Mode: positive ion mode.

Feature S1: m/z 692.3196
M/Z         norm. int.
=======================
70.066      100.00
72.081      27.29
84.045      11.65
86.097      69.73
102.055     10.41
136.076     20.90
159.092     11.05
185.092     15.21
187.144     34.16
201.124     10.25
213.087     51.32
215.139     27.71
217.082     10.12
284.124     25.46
Fragments with one fitting formula: 102.055 C4H8NO2+, 86.097 C5H12N+, 84.045 C4H6NO+, 72.081 C4H10N+, 70.066 C4H8N+. Often a marker: 86.097 (leucine or isoleucine immonium), 70.066 (proline immonium); isomers are possible. No formula scored well. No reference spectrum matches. tR 131 s.

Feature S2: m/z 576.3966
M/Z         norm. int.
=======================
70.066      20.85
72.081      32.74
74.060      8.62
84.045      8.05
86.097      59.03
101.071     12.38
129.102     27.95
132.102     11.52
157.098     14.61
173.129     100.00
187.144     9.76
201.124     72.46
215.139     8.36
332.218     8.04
Fragments with one fitting formula: 101.071 C4H9N2O+, 86.097 C5H12N+, 84.045 C4H6NO+, 74.060 C3H8NO+, 72.081 C4H10N+, 70.066 C4H8N+. Often a marker: 86.097 (leucine or isoleucine immonium), 70.066 (proline immonium); isomers are possible. No formula scored well. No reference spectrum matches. tR 112 s.

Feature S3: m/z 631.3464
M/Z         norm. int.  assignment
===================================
60.045      10.89       C2H6NO+
70.066      40.53       C4H8N+
72.081      48.61       C4H10N+
84.045      13.65       C4H6NO+
86.097      100.00      C5H12N+
105.066     15.60       C3H9N2O2+
132.102     10.91       C6H14NO2+
143.118     15.98       C7H15N2O+
171.150     28.66       C9H19N2O+
199.144     31.69       C10H19N2O2+
215.140     19.47       C10H19N2O3+
216.098     30.64
285.123     11.83       C16H17N2O3+
352.221     27.54
Best ion formula, uncertain: C26H47N8O10+. (p = 0.50). tR 129 s.

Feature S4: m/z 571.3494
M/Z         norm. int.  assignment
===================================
70.066      100.00      C4H8N+
72.081      36.08       C4H10N+
84.045      8.73        C4H6NO+
84.081      8.69        C5H10N+
86.097      59.96       C5H12N+
120.081     12.85
136.076     21.24       C8H10NO+
143.118     22.31       C7H15N2O+
171.113     24.68       C8H15N2O2+
173.092     14.20       C7H13N2O3+
215.139     16.53       C10H19N2O3+
229.155     69.73       C11H21N2O3+
242.150     12.45       C11H20N3O3+
343.198     12.19       C15H27N4O5+
C26H47N6O8+; most likely C26H46N6O8 as [M+H]+. No structure assigned. (p = 0.74). tR 136 s.

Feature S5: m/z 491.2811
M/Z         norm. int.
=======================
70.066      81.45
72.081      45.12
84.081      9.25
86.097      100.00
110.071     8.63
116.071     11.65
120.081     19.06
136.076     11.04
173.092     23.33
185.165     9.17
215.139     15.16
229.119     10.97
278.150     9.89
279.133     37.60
Fragments with one fitting formula: 116.071 C5H10NO2+, 86.097 C5H12N+, 84.081 C5H10N+, 72.081 C4H10N+, 70.066 C4H8N+. Often a marker: 86.097 (leucine or isoleucine immonium), 70.066 (proline immonium); isomers are possible. No formula scored well. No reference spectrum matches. tR 136 s.

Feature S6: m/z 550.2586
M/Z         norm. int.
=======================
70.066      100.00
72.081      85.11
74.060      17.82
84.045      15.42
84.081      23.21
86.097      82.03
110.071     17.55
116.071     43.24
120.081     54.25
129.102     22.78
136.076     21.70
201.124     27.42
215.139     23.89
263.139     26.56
Fragments with one fitting formula: 116.071 C5H10NO2+, 86.097 C5H12N+, 84.081 C5H10N+, 84.045 C4H6NO+, 74.060 C3H8NO+, 72.081 C4H10N+, 70.066 C4H8N+. Often a marker: 86.097 (leucine or isoleucine immonium), 84.081 (lysine or pipecolate immonium), 84.045 (glutamate or glutamine fragment); isomers are possible. No formula scored well. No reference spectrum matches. tR 121 s.

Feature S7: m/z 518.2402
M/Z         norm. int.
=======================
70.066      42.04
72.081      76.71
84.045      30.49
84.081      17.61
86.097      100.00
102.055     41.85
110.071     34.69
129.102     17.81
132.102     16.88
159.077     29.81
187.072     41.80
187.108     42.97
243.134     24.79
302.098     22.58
Fragments with one fitting formula: 102.055 C4H8NO2+, 86.097 C5H12N+, 84.081 C5H10N+, 84.045 C4H6NO+, 72.081 C4H10N+, 70.066 C4H8N+. Often a marker: 86.097 (leucine or isoleucine immonium), 84.081 (lysine or pipecolate immonium), 84.045 (glutamate or glutamine fragment); isomers are possible. No formula scored well. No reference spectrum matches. tR 99 s.

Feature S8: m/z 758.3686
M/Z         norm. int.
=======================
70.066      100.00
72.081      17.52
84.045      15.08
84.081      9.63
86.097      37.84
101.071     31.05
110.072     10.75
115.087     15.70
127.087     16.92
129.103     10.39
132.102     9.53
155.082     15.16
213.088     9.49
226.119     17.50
Fragments with one fitting formula: 115.087 C5H11N2O+, 101.071 C4H9N2O+, 86.097 C5H12N+, 84.081 C5H10N+, 84.045 C4H6NO+, 72.081 C4H10N+, 70.066 C4H8N+. Often a marker: 86.097 (leucine or isoleucine immonium), 84.045 (glutamate or glutamine fragment), 70.066 (proline immonium); isomers are possible. Formula candidates: C31H52N9O13+ (100% of fragment height). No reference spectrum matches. tR 112 s.

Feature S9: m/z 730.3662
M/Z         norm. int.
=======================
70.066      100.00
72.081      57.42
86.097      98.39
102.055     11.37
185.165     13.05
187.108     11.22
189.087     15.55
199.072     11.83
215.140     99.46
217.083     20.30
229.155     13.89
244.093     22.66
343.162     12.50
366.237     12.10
Fragments with one fitting formula: 102.055 C4H8NO2+, 86.097 C5H12N+, 72.081 C4H10N+, 70.066 C4H8N+. Often a marker: 86.097 (leucine or isoleucine immonium), 70.066 (proline immonium); isomers are possible. No formula scored well. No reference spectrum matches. tR 144 s.

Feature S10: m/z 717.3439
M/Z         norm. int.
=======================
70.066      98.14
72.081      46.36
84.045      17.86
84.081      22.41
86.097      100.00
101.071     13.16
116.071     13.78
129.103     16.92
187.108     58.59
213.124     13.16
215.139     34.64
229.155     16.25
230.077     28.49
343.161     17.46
Fragments with one fitting formula: 116.071 C5H10NO2+, 101.071 C4H9N2O+, 86.097 C5H12N+, 84.081 C5H10N+, 84.045 C4H6NO+, 72.081 C4H10N+, 70.066 C4H8N+. Often a marker: 84.081 (lysine or pipecolate immonium), 84.045 (glutamate or glutamine fragment), 70.066 (proline immonium); isomers are possible. No formula scored well. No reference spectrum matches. tR 109 s.

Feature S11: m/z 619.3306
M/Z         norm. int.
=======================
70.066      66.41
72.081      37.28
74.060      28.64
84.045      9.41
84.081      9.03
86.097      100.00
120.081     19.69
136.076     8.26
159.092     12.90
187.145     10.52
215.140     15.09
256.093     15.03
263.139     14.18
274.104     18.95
Fragments with one fitting formula: 86.097 C5H12N+, 84.081 C5H10N+, 84.045 C4H6NO+, 74.060 C3H8NO+, 72.081 C4H10N+, 70.066 C4H8N+. Often a marker: 86.097 (leucine or isoleucine immonium), 70.066 (proline immonium); isomers are possible. No formula scored well. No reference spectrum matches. tR 147 s.

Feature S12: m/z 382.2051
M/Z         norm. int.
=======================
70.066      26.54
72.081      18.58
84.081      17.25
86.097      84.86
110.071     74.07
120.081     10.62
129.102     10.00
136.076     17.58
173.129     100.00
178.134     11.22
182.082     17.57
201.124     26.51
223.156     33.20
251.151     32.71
Fragments with one fitting formula: 86.097 C5H12N+, 84.081 C5H10N+, 72.081 C4H10N+, 70.066 C4H8N+. Often a marker: 86.097 (leucine or isoleucine immonium), 84.081 (lysine or pipecolate immonium), 70.066 (proline immonium); isomers are possible. No formula scored well. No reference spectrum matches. tR 110 s.

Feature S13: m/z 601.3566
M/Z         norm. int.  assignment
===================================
70.066      58.54       C4H8N+
72.081      46.58       C4H10N+
84.045      9.84        C4H6NO+
86.097      100.00      C5H12N+
102.055     10.54       C4H8NO2+
120.081     11.43
132.102     9.86        C6H14NO2+
171.149     10.46       C9H19N2O+
199.145     11.07       C10H19N2O2+
199.181     10.42       C11H23N2O+
201.124     11.11       C9H17N2O3+
215.139     9.74        C10H19N2O3+
229.155     24.65       C11H21N2O3+
263.107     9.97        C18H15O2+
C27H49N6O9+; most likely C27H48N6O9 as [M+H]+. No structure assigned. A better scan would help confirm this. (p = 0.86). tR 150 s.

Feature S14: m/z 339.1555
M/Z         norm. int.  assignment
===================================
69.034      8.25        C4H5O+
70.066      12.71       C4H8N+
72.081      8.31        C4H10N+
81.034      9.58        C5H5O+
84.081      6.94        C5H10N+
86.097      26.98       C5H12N+
116.071     13.20       C5H10NO2+
120.081     7.51
134.097     8.47        C9H12N+
189.103     5.98        C11H13N2O+
205.098     100.00      C11H13N2O2+
206.101     11.32
321.145     27.08       C16H21N2O5+
339.154     33.20       precursor
C16H23N2O6+; most likely C16H22N2O6 as [M+H]+. No structure assigned. (p = 0.80). tR 144 s.
Ranked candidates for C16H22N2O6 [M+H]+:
Cc1cc2c(cc1C)n(CC(O)C(O)C(O)CO)c(=O)c(=O)n2C (in silico) (17%)
none of these (83%)

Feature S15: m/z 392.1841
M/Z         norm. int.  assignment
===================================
70.066      97.12       C4H8N+
72.081      40.48       C4H10N+
84.045      21.26       C4H6NO+
84.081      26.51       C5H10N+
86.097      100.00      C5H12N+
104.053     26.07       C4H10NS+
116.071     25.42       C5H10NO2+
120.081     57.42
149.024     82.81       C8H5O3+
150.059     58.89       C5H12NO2S+
188.071     25.44       C11H10NO2+
197.129     32.64       C10H17N2O2+
215.140     48.93       C10H19N2O3+
245.112     26.00
[M+H]+ of C16H29N3O6S; a weak lead is Glu-Leu-Met, CSCCC(NC(=O)C(CC(C)C)NC(=O)C(N)CCC(=O)O)C(=O)O or something close to it. (p = 0.52). tR 107 s.
Ranked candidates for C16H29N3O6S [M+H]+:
Glu-Leu-Met, CSCCC(NC(=O)C(CC(C)C)NC(=O)C(N)CCC(=O)O)C(=O)O (41%)
none of these (59%)

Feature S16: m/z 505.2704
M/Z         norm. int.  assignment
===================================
70.066      100.00      C4H8N+
72.081      13.68       C4H10N+
84.081      5.61        C5H10N+
86.097      76.27       C5H12N+
110.072     9.25        C5H8N3+
116.071     5.64        C5H10NO2+
120.081     21.56
159.092     7.79        C10H11N2+
215.140     9.81        C10H19N2O3+
229.155     54.00       C11H21N2O3+
230.158     6.99
243.134     10.73       C11H19N2O4+
263.141     13.07       C14H19N2O3+
279.134     13.60       C14H19N2O4+
C25H37N4O7+; most likely C25H36N4O7 as [M+H]+. No structure assigned. (p = 0.80). tR 152 s.

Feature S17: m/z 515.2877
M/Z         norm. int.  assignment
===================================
70.066      100.00      C4H8N+
72.081      30.05       C4H10N+
74.060      10.45       C3H8NO+
84.045      8.34        C4H6NO+
84.081      11.39       C5H10N+
86.097      44.60       C5H12N+
110.072     16.03       C5H8N3+
116.071     14.59       C5H10NO2+
129.102     7.60        C6H13N2O+
187.108     11.80       C8H15N2O3+
215.139     12.73
216.099     13.88
217.119     9.31
229.155     81.64
Best ion formula, uncertain: C25H40N4NaO6+. The call may need more than this one scan. (p = 0.55). tR 111 s.

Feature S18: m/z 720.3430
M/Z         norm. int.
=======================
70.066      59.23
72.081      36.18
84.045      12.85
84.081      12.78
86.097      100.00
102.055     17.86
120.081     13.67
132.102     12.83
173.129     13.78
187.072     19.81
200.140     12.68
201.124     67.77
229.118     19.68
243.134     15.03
Fragments with one fitting formula: 102.055 C4H8NO2+, 86.097 C5H12N+, 84.081 C5H10N+, 84.045 C4H6NO+, 72.081 C4H10N+, 70.066 C4H8N+. Often a marker: 86.097 (leucine or isoleucine immonium), 70.066 (proline immonium); isomers are possible. No formula scored well. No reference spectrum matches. tR 133 s.

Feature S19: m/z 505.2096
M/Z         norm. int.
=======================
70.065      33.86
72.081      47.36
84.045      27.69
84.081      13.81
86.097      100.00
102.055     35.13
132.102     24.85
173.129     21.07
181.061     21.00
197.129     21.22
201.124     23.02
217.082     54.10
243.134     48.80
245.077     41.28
Fragments with one fitting formula: 102.055 C4H8NO2+, 86.097 C5H12N+, 84.081 C5H10N+, 84.045 C4H6NO+, 72.081 C4H10N+, 70.065 C4H8N+. Often a marker: 86.097 (leucine or isoleucine immonium), 84.045 (glutamate or glutamine fragment), 70.065 (proline immonium); isomers are possible. No formula scored well. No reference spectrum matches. tR 100 s.

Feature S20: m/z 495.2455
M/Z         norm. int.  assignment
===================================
70.066      41.33       C4H8N+
72.081      43.33       C4H10N+
84.045      11.38       C4H6NO+
84.081      16.93       C5H10N+
86.097      100.00      C5H12N+
102.055     11.10       C4H8NO2+
110.072     23.99       C5H8N3+
116.071     10.16       C5H10NO2+
120.081     41.77
136.076     35.11       C8H10NO+
157.134     18.63       C8H17N2O+
182.081     8.76        C9H12NO3+
185.129     10.58       C9H17N2O2+
293.113     14.67       C14H17N2O5+
Best ion formula, uncertain: C23H35N4O8+. (p = 0.52). tR 120 s.

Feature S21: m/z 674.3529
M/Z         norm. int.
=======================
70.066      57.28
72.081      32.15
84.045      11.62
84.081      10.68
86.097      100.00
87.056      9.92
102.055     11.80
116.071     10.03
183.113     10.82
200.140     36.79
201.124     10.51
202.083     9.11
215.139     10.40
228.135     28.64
Fragments with one fitting formula: 116.071 C5H10NO2+, 102.055 C4H8NO2+, 87.056 C3H7N2O+, 86.097 C5H12N+, 84.081 C5H10N+, 84.045 C4H6NO+, 72.081 C4H10N+, 70.066 C4H8N+. Often a marker: 86.097 (leucine or isoleucine immonium), 70.066 (proline immonium); isomers are possible. No formula scored well. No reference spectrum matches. tR 132 s.

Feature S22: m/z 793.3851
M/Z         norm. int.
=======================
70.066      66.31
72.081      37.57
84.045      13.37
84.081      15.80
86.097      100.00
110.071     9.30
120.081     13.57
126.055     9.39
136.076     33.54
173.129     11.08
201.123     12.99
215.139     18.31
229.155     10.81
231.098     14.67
Fragments with one fitting formula: 86.097 C5H12N+, 84.081 C5H10N+, 84.045 C4H6NO+, 72.081 C4H10N+, 70.066 C4H8N+. Often a marker: 86.097 (leucine or isoleucine immonium), 84.081 (lysine or pipecolate immonium), 70.066 (proline immonium); isomers are possible. No formula scored well. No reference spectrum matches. tR 138 s.

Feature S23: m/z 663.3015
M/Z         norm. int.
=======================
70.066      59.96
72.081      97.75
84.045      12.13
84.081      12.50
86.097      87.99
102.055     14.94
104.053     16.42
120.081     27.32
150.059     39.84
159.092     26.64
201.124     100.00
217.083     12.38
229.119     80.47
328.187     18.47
Fragments with one fitting formula: 102.055 C4H8NO2+, 86.097 C5H12N+, 84.081 C5H10N+, 84.045 C4H6NO+, 72.081 C4H10N+, 70.066 C4H8N+. Often a marker: 86.097 (leucine or isoleucine immonium), 70.066 (proline immonium); isomers are possible. No formula scored well. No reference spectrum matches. tR 146 s.

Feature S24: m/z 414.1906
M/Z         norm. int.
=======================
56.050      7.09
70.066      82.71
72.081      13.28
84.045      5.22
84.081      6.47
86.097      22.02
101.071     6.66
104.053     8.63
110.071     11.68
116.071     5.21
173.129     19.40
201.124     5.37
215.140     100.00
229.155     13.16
Fragments with one fitting formula: 116.071 C5H10NO2+, 101.071 C4H9N2O+, 86.097 C5H12N+, 84.081 C5H10N+, 84.045 C4H6NO+, 72.081 C4H10N+, 70.066 C4H8N+, 56.050 C3H6N+. Often a marker: 86.097 (leucine or isoleucine immonium), 70.066 (proline immonium); isomers are possible. No formula scored well. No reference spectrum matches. tR 107 s.

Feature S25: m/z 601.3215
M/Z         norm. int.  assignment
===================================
70.066      100.00      C4H8N+
72.081      33.01       C4H10N+
84.045      21.36       C4H6NO+
84.081      18.21       C5H10N+
86.097      99.12       C5H12N+
101.071     14.97       C4H9N2O+
102.055     19.13       C4H8NO2+
110.072     15.99       C5H8N3+
116.071     13.82       C5H10NO2+
129.102     18.15       C6H13N2O+
169.134     17.48       C9H17N2O+
197.128     18.26       C10H17N2O2+
215.140     16.33       C10H19N2O3+
243.134     20.23
Best ion formula, uncertain: C26H45N6O10+. This ion alone may not settle the call. (p = 0.61). tR 112 s.

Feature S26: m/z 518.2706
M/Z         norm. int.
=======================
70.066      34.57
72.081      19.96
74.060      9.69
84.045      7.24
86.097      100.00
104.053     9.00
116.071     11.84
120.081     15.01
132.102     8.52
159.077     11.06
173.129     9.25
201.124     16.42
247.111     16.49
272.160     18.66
Fragments with one fitting formula: 116.071 C5H10NO2+, 86.097 C5H12N+, 84.045 C4H6NO+, 74.060 C3H8NO+, 72.081 C4H10N+, 70.066 C4H8N+. Often a marker: 86.097 (leucine or isoleucine immonium), 70.066 (proline immonium); isomers are possible. No formula scored well. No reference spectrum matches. tR 141 s.

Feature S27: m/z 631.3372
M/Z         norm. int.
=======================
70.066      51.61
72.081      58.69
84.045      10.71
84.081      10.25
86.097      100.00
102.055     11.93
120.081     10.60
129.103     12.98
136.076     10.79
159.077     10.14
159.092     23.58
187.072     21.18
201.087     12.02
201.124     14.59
Fragments with one fitting formula: 102.055 C4H8NO2+, 86.097 C5H12N+, 84.081 C5H10N+, 84.045 C4H6NO+, 72.081 C4H10N+, 70.066 C4H8N+. Often a marker: 86.097 (leucine or isoleucine immonium), 70.066 (proline immonium); isomers are possible. No formula scored well. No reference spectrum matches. tR 145 s.

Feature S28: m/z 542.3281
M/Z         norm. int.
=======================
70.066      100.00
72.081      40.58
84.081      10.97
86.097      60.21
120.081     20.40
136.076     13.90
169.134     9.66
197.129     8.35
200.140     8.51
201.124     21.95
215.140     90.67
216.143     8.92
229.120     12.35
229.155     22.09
Fragments with one fitting formula: 86.097 C5H12N+, 84.081 C5H10N+, 72.081 C4H10N+, 70.066 C4H8N+. Often a marker: 86.097 (leucine or isoleucine immonium), 70.066 (proline immonium); isomers are possible. No formula scored well. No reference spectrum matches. tR 150 s.

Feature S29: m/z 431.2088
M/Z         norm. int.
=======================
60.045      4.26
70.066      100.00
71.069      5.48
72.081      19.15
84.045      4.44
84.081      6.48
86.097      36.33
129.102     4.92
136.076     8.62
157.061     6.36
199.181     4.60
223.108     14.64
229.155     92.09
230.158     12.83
Fragments with one fitting formula: 86.097 C5H12N+, 84.081 C5H10N+, 72.081 C4H10N+, 70.066 C4H8N+. Often a marker: 86.097 (leucine or isoleucine immonium), 70.066 (proline immonium); isomers are possible. No formula scored well. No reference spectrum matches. tR 104 s.

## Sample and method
Organism: Mus musculus
Mass spectrometer: Q Exactive
Preparation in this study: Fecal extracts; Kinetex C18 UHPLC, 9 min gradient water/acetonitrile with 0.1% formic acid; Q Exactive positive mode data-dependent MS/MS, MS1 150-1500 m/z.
Strain: C57BL/6N
Material: feces
Method: C18 UHPLC, Q Exactive, positive mode
Project: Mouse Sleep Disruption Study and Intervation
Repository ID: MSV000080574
